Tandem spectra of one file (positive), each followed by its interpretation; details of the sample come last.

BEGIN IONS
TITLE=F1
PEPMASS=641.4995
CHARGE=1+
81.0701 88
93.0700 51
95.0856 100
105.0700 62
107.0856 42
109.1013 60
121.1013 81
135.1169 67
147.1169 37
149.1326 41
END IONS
Likely formula C37H68O8 ([M+H]+, ion C37H69O8+). Estimated probability 0.89. RT = 10.0 min.
Assigned peaks: 81.0701 = C6H9+; 93.0700 = C7H9+; 95.0856 = C7H11+; 105.0700 = C8H9+; 107.0856 = C8H11+; 109.1013 = C8H13+; 121.1013 = C9H13+; 135.1169 = C10H15+; 147.1169 = C11H15+; 149.1326 = C11H17+

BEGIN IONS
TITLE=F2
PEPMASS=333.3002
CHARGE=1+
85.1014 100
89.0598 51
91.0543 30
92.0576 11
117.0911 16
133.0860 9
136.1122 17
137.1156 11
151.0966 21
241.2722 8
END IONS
[M+H]+ of C19H40O4; a weak lead is 2-[2-(2-tridecoxyethoxy)ethoxy]ethanol, CCCCCCCCCCCCCOCCOCCOCCO or something close to it. Estimated probability 0.51. RT = 11.1 min.
Assigned peaks: 85.1014 = C6H13+; 91.0543 = C7H7+; 117.0911 = C6H13O2+; 151.0966 = C6H15O4+
Chance of each structure for C19H40O4 [M+H]+: 2-[2-(2-tridecoxyethoxy)ethoxy]ethanol, CCCCCCCCCCCCCOCCOCCOCCO (39%); other (61%)

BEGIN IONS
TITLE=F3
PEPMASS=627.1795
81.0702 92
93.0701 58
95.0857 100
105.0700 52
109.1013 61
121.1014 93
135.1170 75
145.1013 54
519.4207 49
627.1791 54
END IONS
By mass alone: 145.1013 C11H13+, 135.1170 C10H15+, 121.1014 C9H13+, 109.1013 C8H13+, 105.0700 C8H9+, 95.0857 C7H11+, 93.0701 C7H9+, 81.0702 C6H9+. RT = 9.4 min

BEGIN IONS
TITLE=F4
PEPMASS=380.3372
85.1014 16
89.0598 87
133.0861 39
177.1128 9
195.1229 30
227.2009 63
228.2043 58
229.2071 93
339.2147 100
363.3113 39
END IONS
The ion is C20H46NO5+. Some main peaks are unassigned, so the spectrum may be mixed. RT = 11.0 min

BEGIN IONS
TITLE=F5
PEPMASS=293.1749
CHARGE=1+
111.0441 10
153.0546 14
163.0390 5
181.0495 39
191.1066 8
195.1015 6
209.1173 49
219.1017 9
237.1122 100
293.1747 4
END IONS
Likely formula C17H24O4 ([M+H]+, ion C17H25O4+). Estimated probability 0.84. RT = 10.1 min.
Assigned peaks: 111.0441 = C6H7O2+; 153.0546 = C8H9O3+; 163.0390 = C9H7O3+; 181.0495 = C9H9O4+; 191.1066 = C12H15O2+; 195.1015 = C11H15O3+ (C6H10O lost); 209.1173 = C12H17O3+ (C5H8O lost); 219.1017 = C13H15O3+ (C4H10O lost); 237.1122 = C13H17O4+ (C4H8 lost); 293.1747 = precursor

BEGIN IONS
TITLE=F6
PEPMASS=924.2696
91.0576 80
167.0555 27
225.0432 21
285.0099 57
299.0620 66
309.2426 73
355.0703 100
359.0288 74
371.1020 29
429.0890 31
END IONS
Likely siloxane background ion. Estimated probability 0.95. RT = 11.4 min

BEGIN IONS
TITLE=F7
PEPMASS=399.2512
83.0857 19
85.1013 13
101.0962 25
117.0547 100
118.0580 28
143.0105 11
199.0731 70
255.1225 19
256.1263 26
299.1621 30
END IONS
[M+H]+ of C18H39O7P; a weak lead is Tri(butoxyethyl)phosphate, CCCCOCCOP(=O)(OCCOCCCC)OCCOCCCC or something close to it. Estimated probability 0.66. RT = 11.0 min.
Assigned peaks: 83.0857 = C6H11+; 85.1013 = C6H13+; 101.0962 = C6H13O+; 117.0547 = C5H9O3+; 143.0105 = C2H8O5P+; 199.0731 = C6H16O5P+; 299.1621 = C12H28O6P+
Chance of each structure for C18H39O7P [M+H]+: Tri(butoxyethyl)phosphate, CCCCOCCOP(=O)(OCCOCCCC)OCCOCCCC (13%); other (87%)

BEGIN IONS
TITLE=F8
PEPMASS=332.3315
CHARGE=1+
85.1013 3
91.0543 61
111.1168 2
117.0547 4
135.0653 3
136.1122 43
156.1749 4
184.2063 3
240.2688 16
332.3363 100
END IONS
Formula candidates: C23H42N+ (82% of fragment height). Assuming C23H42N+: fragment formulas: 240.2688 C16H34N+, 184.2063 C12H26N+, 156.1749 C10H22N+, 136.1122 C9H14N+, 91.0543 C7H7+, 85.1013 C6H13+. RT = 11.1 min

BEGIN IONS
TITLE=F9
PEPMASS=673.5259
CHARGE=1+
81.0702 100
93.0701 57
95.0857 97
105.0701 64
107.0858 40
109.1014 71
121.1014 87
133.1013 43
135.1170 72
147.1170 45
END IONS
Tentative composition C37H74N2O6P+. The call may need more than this one scan. Estimated probability 0.51. RT = 9.9 min.
Assigned peaks: 81.0702 = C6H9+; 93.0701 = C7H9+; 95.0857 = C7H11+; 105.0701 = C8H9+; 107.0858 = C8H11+; 109.1014 = C8H13+; 121.1014 = C9H13+; 133.1013 = C10H13+; 135.1170 = C10H15+; 147.1170 = C11H15+

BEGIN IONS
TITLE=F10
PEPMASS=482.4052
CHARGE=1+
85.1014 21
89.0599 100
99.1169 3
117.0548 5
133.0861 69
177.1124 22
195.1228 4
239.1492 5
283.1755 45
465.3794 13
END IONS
Likely formula C25H52O7 ([M+NH4]+, ion C25H56NO7+). Likely class: Organooxygen compounds. Estimated probability 0.87. RT = 10.9 min.
Assigned peaks: 85.1014 = C6H13+; 117.0548 = C5H9O3+; 195.1228 = C8H19O5+; 239.1492 = C10H23O6+; 283.1755 = C12H27O7+; 465.3794 = C25H53O7+ (NH3 lost)
Chance of each structure for C25H52O7 [M+NH4]+: CCCCCCCCCCCCCOCCOCCOCCOCCOCCOCCO (27%); CCCCCCCCCCCC(C)OCCOCCOCCOCCOCCOCCO (in silico) (8%); other (65%)

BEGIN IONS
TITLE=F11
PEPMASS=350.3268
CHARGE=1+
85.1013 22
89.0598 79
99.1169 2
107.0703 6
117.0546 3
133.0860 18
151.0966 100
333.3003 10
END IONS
[M+NH4]+ of C19H40O4; a weak lead is 2-[2-(2-tridecoxyethoxy)ethoxy]ethanol, CCCCCCCCCCCCCOCCOCCOCCO or something close to it. Estimated probability 0.57. RT = 11.0 min.
Assigned peaks: 85.1013 = C6H13+; 107.0703 = C4H11O3+; 151.0966 = C6H15O4+; 333.3003 = C19H41O4+ (NH3 lost)
Chance of each structure for C19H40O4 [M+NH4]+: 2-[2-(2-tridecoxyethoxy)ethoxy]ethanol, CCCCCCCCCCCCCOCCOCCOCCO (57%); other (43%)

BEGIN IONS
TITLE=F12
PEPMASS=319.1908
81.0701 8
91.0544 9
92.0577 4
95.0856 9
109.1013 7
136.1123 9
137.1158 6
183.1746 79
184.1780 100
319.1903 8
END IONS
The ion is C19H27O4+. RT = 9.5 min

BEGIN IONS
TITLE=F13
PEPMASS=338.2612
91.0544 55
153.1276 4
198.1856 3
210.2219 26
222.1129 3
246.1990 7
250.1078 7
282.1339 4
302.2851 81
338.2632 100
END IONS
Tentative composition C21H37ClN+. Estimated probability 0.75. RT = 10.1 min.
Assigned peaks: 91.0544 = C7H7+; 210.2219 = C14H28N+; 246.1990 = C14H29ClN+ (C7H8 lost); 302.2851 = C21H36N+ (HCl lost); 338.2632 = precursor

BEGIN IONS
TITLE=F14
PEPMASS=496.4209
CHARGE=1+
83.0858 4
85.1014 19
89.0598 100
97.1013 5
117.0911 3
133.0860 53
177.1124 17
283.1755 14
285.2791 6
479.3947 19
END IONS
[M+NH4]+ of C26H54O7; a weak lead is 3,6,9,12,15,18-Hexaoxadotriacontan-1-ol, CCCCCCCCCCCCCCOCCOCCOCCOCCOCCOCCO or something close to it. Estimated probability 0.52. RT = 11.3 min.
Assigned peaks: 85.1014 = C6H13+; 97.1013 = C7H13+; 283.1755 = C12H27O7+; 479.3947 = C26H55O7+ (NH3 lost)
Chance of each structure for C26H54O7 [M+NH4]+: 3,6,9,12,15,18-Hexaoxadotriacontan-1-ol, CCCCCCCCCCCCCCOCCOCCOCCOCCOCCOCCO (46%); other (54%)

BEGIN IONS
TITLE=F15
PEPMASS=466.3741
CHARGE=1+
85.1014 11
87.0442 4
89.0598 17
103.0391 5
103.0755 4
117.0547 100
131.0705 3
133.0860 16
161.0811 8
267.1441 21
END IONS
[M+NH4]+ of C24H48O7; a weak lead is CCCCCCCCCCCCCOCCOCCOCCOCCOCC(=O)OC or something close to it. Likely class: Carboxylic acids and derivatives. Estimated probability 0.62. RT = 11.2 min.
Assigned peaks: 85.1014 = C6H13+; 103.0391 = C4H7O3+; 103.0755 = C5H11O2+; 117.0547 = C5H9O3+; 161.0811 = C7H13O4+; 267.1441 = C11H23O7+
Chance of each structure for C24H48O7 [M+NH4]+: CCCCCCCCCCCCCOCCOCCOCCOCCOCC(=O)OC (62%); other (38%)

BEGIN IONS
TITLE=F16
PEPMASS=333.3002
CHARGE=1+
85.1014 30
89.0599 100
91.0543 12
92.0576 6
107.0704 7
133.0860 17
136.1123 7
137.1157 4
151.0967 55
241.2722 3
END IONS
[M+H]+ of C19H40O4; a weak lead is 2-[2-(2-tridecoxyethoxy)ethoxy]ethanol, CCCCCCCCCCCCCOCCOCCOCCO or something close to it. Estimated probability 0.62. RT = 11.0 min.
Assigned peaks: 85.1014 = C6H13+; 91.0543 = C7H7+; 107.0704 = C4H11O3+; 151.0967 = C6H15O4+
Chance of each structure for C19H40O4 [M+H]+: 2-[2-(2-tridecoxyethoxy)ethoxy]ethanol, CCCCCCCCCCCCCOCCOCCOCCO (62%); 2-[2-[2-(11-methyldodecoxy)ethoxy]ethoxy]ethanol, CC(C)CCCCCCCCCCOCCOCCOCCO (4%); other (34%)

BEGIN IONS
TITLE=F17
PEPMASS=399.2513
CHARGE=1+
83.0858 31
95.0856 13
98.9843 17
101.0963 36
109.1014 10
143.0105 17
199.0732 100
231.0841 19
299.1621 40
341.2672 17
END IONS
Likely Tri(butoxyethyl)phosphate, CCCCOCCOP(=O)(OCCOCCCC)OCCOCCCC (C18H39O7P, [M+H]+). Likely class: Organic phosphoric acids and derivatives. Estimated probability 0.89. RT = 10.8 min.
Assigned peaks: 83.0858 = C6H11+; 95.0856 = C7H11+; 98.9843 = H4O4P+; 101.0963 = C6H13O+; 109.1014 = C8H13+; 143.0105 = C2H8O5P+; 199.0732 = C6H16O5P+; 299.1621 = C12H28O6P+
Chance of each structure for C18H39O7P [M+H]+: Tri(butoxyethyl)phosphate, CCCCOCCOP(=O)(OCCOCCCC)OCCOCCCC (89%); other (11%)

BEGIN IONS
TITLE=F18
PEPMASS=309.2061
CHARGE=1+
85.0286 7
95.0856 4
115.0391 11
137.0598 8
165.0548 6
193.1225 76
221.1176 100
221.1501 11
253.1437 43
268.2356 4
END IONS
Likely formula C18H28O4 ([M+H]+, ion C18H29O4+). Estimated probability 0.85. RT = 10.6 min.
Assigned peaks: 85.0286 = C4H5O2+; 115.0391 = C5H7O3+; 137.0598 = C8H9O2+; 165.0548 = C9H9O3+; 193.1225 = C12H17O2+; 221.1176 = C13H17O3+ (C5H12O lost); 253.1437 = C14H21O4+ (C4H8 lost)

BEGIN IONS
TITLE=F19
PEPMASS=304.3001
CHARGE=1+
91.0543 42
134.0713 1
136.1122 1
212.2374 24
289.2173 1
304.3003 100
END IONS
Likely formula C21H38N ([M]+, ion C21H38N+). Likely class: Benzene and substituted derivatives. Estimated probability 0.86. RT = 11.2 min.
Assigned peaks: 91.0543 = C7H7+; 212.2374 = C14H30N+ (C7H8 lost); 304.3003 = precursor
Chance of each structure for C21H38N [M]+: Benzododecinium, CCCCCCCCCCCC[N+](C)(C)Cc1ccccc1 (30%); benzyl-dodecan-2-yl-dimethylazanium, CCCCCCCCCCC(C)[N+](C)(C)Cc1ccccc1 (5%); other (65%)

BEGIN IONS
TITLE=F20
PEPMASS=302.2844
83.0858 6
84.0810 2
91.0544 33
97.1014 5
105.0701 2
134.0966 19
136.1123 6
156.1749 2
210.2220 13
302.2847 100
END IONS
Likely formula C21H36N ([M]+, ion C21H36N+). Likely class: Benzene and substituted derivatives. Estimated probability 0.89. RT = 10.1 min.
Assigned peaks: 83.0858 = C6H11+; 84.0810 = C5H10N+; 91.0544 = C7H7+; 97.1014 = C7H13+; 105.0701 = C8H9+; 134.0966 = C9H12N+; 136.1123 = C9H14N+; 156.1749 = C10H22N+; 210.2220 = C14H28N+ (C7H8 lost); 302.2847 = precursor
Chance of each structure for C21H36N [M]+: CCCCCCCCCC=CC[N+](C)(C)Cc1ccccc1 (in silico) (21%); other (79%)

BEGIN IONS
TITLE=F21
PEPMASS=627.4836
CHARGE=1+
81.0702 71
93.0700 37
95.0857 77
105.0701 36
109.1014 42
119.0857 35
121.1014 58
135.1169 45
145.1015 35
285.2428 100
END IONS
Tentative composition C36H67O8+. Estimated probability 0.50. RT = 9.5 min.
Assigned peaks: 81.0702 = C6H9+; 93.0700 = C7H9+; 95.0857 = C7H11+; 105.0701 = C8H9+; 109.1014 = C8H13+; 119.0857 = C9H11+; 121.1014 = C9H13+; 135.1169 = C10H15+; 145.1015 = C11H13+; 285.2428 = C17H33O3+

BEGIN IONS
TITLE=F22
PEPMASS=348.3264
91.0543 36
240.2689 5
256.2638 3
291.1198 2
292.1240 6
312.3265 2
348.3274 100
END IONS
Likely formula C23H42NO ([M]+, ion C23H42NO+). Estimated probability 0.87. RT = 10.1 min.
Assigned peaks: 91.0543 = C7H7+; 240.2689 = C16H34N+; 256.2638 = C16H34NO+ (C7H8 lost); 348.3274 = precursor
Chance of each structure for C23H42NO [M]+: CCCCCCCCCCCCC(O)C[N+](C)(C)Cc1ccccc1 (in silico) (16%); other (84%)

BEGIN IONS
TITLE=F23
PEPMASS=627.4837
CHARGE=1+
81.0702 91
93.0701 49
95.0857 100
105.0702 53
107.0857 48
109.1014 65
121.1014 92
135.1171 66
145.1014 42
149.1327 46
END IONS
Likely formula C36H66O8 ([M+H]+, ion C36H67O8+). Estimated probability 0.84. RT = 9.6 min.
Assigned peaks: 81.0702 = C6H9+; 93.0701 = C7H9+; 95.0857 = C7H11+; 105.0702 = C8H9+; 107.0857 = C8H11+; 109.1014 = C8H13+; 121.1014 = C9H13+; 135.1171 = C10H15+; 145.1014 = C11H13+; 149.1327 = C11H17+

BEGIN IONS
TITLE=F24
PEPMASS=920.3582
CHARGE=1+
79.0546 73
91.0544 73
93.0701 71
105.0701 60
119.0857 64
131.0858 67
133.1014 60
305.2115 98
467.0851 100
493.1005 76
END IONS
By mass alone: 133.1014 C10H13+, 131.0858 C10H11+, 119.0857 C9H11+, 105.0701 C8H9+, 93.0701 C7H9+, 91.0544 C7H7+, 79.0546 C6H7+. RT = 11.4 min

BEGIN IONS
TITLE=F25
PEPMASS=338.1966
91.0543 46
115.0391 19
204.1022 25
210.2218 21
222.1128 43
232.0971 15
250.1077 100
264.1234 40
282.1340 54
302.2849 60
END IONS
Likely formula C18H27NO5 ([M+H]+, ion C18H28NO5+). Estimated probability 0.86. RT = 10.0 min.
Assigned peaks: 91.0543 = C7H7+; 115.0391 = C5H7O3+; 204.1022 = C12H14NO2+; 222.1128 = C12H16NO3+; 250.1077 = C13H16NO4+ (C5H12O lost); 264.1234 = C14H18NO4+ (C4H10O lost); 282.1340 = C14H20NO5+ (C4H8 lost)

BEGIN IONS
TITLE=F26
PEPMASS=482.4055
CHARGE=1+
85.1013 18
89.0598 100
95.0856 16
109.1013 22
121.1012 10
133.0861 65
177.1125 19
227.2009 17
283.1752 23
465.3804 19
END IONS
Likely formula C25H52O7 ([M+NH4]+, ion C25H56NO7+). A better scan would help confirm this. Estimated probability 0.93. RT = 11.2 min.
Assigned peaks: 85.1013 = C6H13+; 95.0856 = C7H11+; 109.1013 = C8H13+; 121.1012 = C9H13+; 227.2009 = C14H27O2+; 283.1752 = C12H27O7+; 465.3804 = C25H53O7+ (NH3 lost)
Chance of each structure for C25H52O7 [M+NH4]+: CCCCCCCCCCCCCOCCOCCOCCOCCOCCOCCO (30%); CC(C)CCCCCCCCCCOCCOCCOCCOCCOCCOCCO (11%); other (59%)

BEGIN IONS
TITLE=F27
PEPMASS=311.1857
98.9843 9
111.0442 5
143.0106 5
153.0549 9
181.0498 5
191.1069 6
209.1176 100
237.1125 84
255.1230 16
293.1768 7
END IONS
Likely formula C17H26O5 ([M+H]+, ion C17H27O5+). Estimated probability 0.82. RT = 9.5 min.
Assigned peaks: 111.0442 = C6H7O2+; 153.0549 = C8H9O3+; 181.0498 = C9H9O4+; 191.1069 = C12H15O2+; 209.1176 = C12H17O3+; 237.1125 = C13H17O4+ (C4H10O lost); 255.1230 = C13H19O5+ (C4H8 lost)

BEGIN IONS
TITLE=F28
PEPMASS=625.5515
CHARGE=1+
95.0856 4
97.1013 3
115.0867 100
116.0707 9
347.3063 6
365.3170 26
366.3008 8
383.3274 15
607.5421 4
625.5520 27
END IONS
Likely formula C37H72N2O5 ([M+H]+, ion C37H73N2O5+). Likely class: Carboxylic acids and derivatives. Estimated probability 0.99. RT = 10.5 min.
Assigned peaks: 115.0867 = C5H11N2O+; 116.0707 = C5H10NO2+; 365.3170 = C22H41N2O2+; 366.3008 = C22H40NO3+; 383.3274 = C22H43N2O3+; 625.5520 = precursor
Chance of each structure for C37H72N2O5 [M+H]+: Ornithine-containing lipid, CC(C)CCCCCCCCCCCC(=O)OC(CCCCCCCCCCCC(C)C)CC(=O)NC(CCCN)C(=O)O (14%); CCCCCCCCCCCCCCCC(=O)OC(CCCCCCCC)CCCCCCC(=O)NC(CCCN)C(=O)O (4%); other (82%)

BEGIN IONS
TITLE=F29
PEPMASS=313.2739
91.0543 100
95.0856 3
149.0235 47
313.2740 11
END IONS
Tentatively the lipid MG 16:0 (C19H38O4, [M+H-H2O]+). Estimated probability 0.57. RT = 10.5 min.
Assigned peaks: 91.0543 = C7H7+; 313.2740 = precursor

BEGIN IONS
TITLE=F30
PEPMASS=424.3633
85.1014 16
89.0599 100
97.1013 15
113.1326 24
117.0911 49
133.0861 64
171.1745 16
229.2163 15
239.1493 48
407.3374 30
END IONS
[M+NH4]+ of C22H46O6; probably Laureth-5, CCCCCCCCCCCCOCCOCCOCCOCCOCCO or a near isomer. Estimated probability 0.78. RT = 10.8 min.
Assigned peaks: 85.1014 = C6H13+; 97.1013 = C7H13+; 113.1326 = C8H17+; 117.0911 = C6H13O2+; 171.1745 = C11H23O+; 229.2163 = C14H29O2+; 239.1493 = C10H23O6+; 407.3374 = C22H47O6+ (NH3 lost)
Chance of each structure for C22H46O6 [M+NH4]+: Laureth-5, CCCCCCCCCCCCOCCOCCOCCOCCOCCO (78%); other (22%)

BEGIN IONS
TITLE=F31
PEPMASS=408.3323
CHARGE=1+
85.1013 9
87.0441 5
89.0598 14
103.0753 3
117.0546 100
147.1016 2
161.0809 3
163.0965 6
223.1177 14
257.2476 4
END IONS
[M+NH4]+ of C21H42O6; probably methyl 2-[2-[2-(2-dodecoxyethoxy)ethoxy]ethoxy]acetate, CCCCCCCCCCCCOCCOCCOCCOCC(=O)OC or a near isomer. Likely class: Carboxylic acids and derivatives. Estimated probability 0.73. RT = 11.2 min.
Assigned peaks: 85.1013 = C6H13+; 87.0441 = C4H7O2+; 117.0546 = C5H9O3+; 163.0965 = C7H15O4+; 223.1177 = C9H19O6+
Chance of each structure for C21H42O6 [M+NH4]+: methyl 2-[2-[2-(2-dodecoxyethoxy)ethoxy]ethoxy]acetate, CCCCCCCCCCCCOCCOCCOCCOCC(=O)OC (73%); other (27%)

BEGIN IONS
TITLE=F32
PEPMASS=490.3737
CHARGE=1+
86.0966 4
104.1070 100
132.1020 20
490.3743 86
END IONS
[M+H]+ of C26H51NO7; probably LDGCC 16:0, CCCCCCCCCCCCCCCC(=O)OCC(O)COC(OCC[N+](C)(C)C)C(=O)[O-] or a near isomer. Estimated probability 0.84. RT = 10.7 min.
Assigned peaks: 104.1070 = C5H14NO+; 132.1020 = C6H14NO2+; 490.3743 = precursor
Chance of each structure for C26H51NO7 [M+H]+: LDGCC 16:0, CCCCCCCCCCCCCCCC(=O)OCC(O)COC(OCC[N+](C)(C)C)C(=O)[O-] (84%); other (16%)

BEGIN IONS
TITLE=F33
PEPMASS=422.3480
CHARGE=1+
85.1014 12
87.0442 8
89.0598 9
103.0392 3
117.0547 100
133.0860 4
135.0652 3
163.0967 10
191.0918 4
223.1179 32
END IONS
[M+NH4]+ of C22H44O6; a weak lead is methyl 2-[2-[2-(2-tridecoxyethoxy)ethoxy]ethoxy]acetate, CCCCCCCCCCCCCOCCOCCOCCOCC(=O)OC or something close to it. Likely class: Carboxylic acids and derivatives. Estimated probability 0.62. RT = 11.3 min.
Assigned peaks: 85.1014 = C6H13+; 87.0442 = C4H7O2+; 117.0547 = C5H9O3+; 163.0967 = C7H15O4+; 223.1179 = C9H19O6+
Chance of each structure for C22H44O6 [M+NH4]+: methyl 2-[2-[2-(2-tridecoxyethoxy)ethoxy]ethoxy]acetate, CCCCCCCCCCCCCOCCOCCOCCOCC(=O)OC (62%); other (38%)

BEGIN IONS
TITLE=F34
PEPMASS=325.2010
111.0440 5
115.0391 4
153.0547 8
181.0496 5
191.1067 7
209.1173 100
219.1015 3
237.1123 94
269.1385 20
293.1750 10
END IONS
Likely formula C18H28O5 ([M+H]+, ion C18H29O5+). Estimated probability 0.84. RT = 10.2 min.
Assigned peaks: 111.0440 = C6H7O2+; 153.0547 = C8H9O3+; 181.0496 = C9H9O4+; 191.1067 = C12H15O2+; 209.1173 = C12H17O3+; 237.1123 = C13H17O4+ (C5H12O lost); 269.1385 = C14H21O5+ (C4H8 lost); 293.1750 = C17H25O4+ (CH4O lost)

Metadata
Source given for the study: environmental samples
Instrument: Q Exactive
Sample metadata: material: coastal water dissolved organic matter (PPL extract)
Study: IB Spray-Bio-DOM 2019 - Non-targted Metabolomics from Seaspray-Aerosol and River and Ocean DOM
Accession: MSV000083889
